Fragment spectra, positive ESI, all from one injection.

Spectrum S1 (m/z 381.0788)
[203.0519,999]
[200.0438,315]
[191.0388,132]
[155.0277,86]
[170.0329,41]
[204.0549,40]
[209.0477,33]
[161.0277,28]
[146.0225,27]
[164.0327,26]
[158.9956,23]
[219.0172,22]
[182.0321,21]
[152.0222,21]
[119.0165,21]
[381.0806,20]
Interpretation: Tentative composition C15H18NaO10+. A better scan would help confirm this. Elutes at 0.3 min.
Fragment ions: 203.0519 C6H12NaO6+; 381.0806 precursor

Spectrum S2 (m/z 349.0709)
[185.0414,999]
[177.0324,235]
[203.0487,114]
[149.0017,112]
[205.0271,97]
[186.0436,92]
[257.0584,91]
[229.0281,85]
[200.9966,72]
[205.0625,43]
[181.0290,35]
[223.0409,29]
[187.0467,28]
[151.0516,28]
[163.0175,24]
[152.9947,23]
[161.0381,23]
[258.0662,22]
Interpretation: Ranked ion formulas (unconfirmed): C12H17N2O8S+, score 0.17. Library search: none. Elutes at 0.7 min.

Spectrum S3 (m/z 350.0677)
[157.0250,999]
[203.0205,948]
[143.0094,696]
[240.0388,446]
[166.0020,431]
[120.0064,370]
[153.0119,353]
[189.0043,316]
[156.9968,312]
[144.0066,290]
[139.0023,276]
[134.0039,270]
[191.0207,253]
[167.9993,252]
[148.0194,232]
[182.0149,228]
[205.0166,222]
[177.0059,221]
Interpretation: Ranked ion formulas (unconfirmed): C10H21ClNO8S+, score 0.19. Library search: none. Elutes at 0.9 min.

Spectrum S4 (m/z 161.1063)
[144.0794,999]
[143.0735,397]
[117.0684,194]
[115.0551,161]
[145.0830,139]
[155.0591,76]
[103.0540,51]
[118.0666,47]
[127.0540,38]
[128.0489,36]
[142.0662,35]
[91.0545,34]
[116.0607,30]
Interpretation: [M+H]+ of C10H12N2, probably Tryptamine, NCCc1c[nH]c2ccccc12. Class: Indoles and derivatives. Elutes at 1.3 min.
Fragment ions: 103.0540 C8H7+ loss of C2H6N2; 115.0551 C9H7+ loss of CH6N2; 117.0684 C9H9+ loss of CH4N2; 144.0794 C10H10N+ loss of NH3
Ranked candidates for C10H12N2 [M+H]+: Tryptamine, NCCc1c[nH]c2ccccc12 (0.83); none of these (0.17)

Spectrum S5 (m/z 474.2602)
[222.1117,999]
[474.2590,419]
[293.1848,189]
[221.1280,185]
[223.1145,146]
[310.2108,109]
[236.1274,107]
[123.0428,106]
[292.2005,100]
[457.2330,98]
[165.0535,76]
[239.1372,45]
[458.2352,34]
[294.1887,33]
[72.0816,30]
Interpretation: Tentatively NCCCN(CCCCNC(=O)CCc1ccc(O)c(O)c1)C(=O)CCc1ccc(O)c(O)c1 or a related isomer (C25H35N3O6, [M+H]+). Class: Phenols. Elutes at 3.2 min.
Fragment ions: 123.0428 C7H7O2+; 165.0535 C9H9O3+; 221.1280 C12H17N2O2+; 222.1117 C12H16NO3+; 236.1274 C13H18NO3+; 239.1372 C12H19N2O3+; 292.2005 C16H26N3O2+; 293.1848 C16H25N2O3+; 310.2108 C16H28N3O3+; 457.2330 C25H33N2O6+ loss of NH3; 474.2590 precursor
Ranked candidates for C25H35N3O6 [M+H]+: Di-dihydrocaffeoyl spermidine, O=C(CCc1ccc(O)c(O)c1)NCCCCNCCCNC(=O)CCc1ccc(O)c(O)c1 (0.25); NCCCCN(CCCNC(=O)CCc1ccc(O)c(O)c1)C(=O)CCc1ccc(O)c(O)c1 (0.20); NCCCN(CCCCNC(=O)CCc1ccc(O)c(O)c1)C(=O)CCc1ccc(O)c(O)c1 (0.17); none of these (0.38)

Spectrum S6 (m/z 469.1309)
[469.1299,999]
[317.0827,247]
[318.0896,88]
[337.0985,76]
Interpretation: Tentatively Gaultherin, COC(=O)c1ccccc1OC1OC(COC2OCC(O)C(O)C2O)C(O)C(O)C1O or a related isomer (C19H26O12, [M+Na]+). Elutes at 3.4 min.

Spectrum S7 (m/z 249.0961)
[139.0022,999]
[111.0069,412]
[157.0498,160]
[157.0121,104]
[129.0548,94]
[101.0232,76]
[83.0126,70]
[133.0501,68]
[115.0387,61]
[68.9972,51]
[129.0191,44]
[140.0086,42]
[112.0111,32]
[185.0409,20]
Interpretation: Likely formula C10H16O7 ([M+H]+, ion C10H17O7+). Much of the strong signal is not assigned to this ion. Elutes at 3.5 min.

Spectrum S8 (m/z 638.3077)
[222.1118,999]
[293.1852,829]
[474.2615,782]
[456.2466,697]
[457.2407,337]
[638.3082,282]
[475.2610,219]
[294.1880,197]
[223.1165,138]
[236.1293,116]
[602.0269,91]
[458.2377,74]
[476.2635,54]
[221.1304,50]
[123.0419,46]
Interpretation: Tentatively O=C(CCc1ccc(O)c(O)c1)NCCCCN(CCCNC(=O)CCc1ccc(O)c(O)c1)C(=O)CCc1ccc(O)c(O)c1 (C34H43N3O9, [M+H]+). Class: Phenols. Elutes at 4.1 min.
Fragment ions: 221.1304 C17H17+; 222.1118 C12H16NO3+; 293.1852 C16H25N2O3+; 456.2466 C25H34N3O5+; 457.2407 C23H37O9+; 458.2377 C22H36NO9+; 638.3082 precursor
Ranked candidates for C34H43N3O9 [M+H]+: O=C(CCc1ccc(O)c(O)c1)NCCCCN(CCCNC(=O)CCc1ccc(O)c(O)c1)C(=O)CCc1ccc(O)c(O)c1 (0.59); none of these (0.41)

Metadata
Source given for the study: food metagenome
Acquired on: maXis
Preparation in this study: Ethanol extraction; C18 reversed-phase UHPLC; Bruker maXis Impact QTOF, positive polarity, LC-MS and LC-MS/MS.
Sample metadata: method: C18 RP-UHPLC, maXis Impact, positive mode; setting: Amazon food; food: Tupiro; extract: ethanol; material: food
Title: UrbanizationGradient Foods
MassIVE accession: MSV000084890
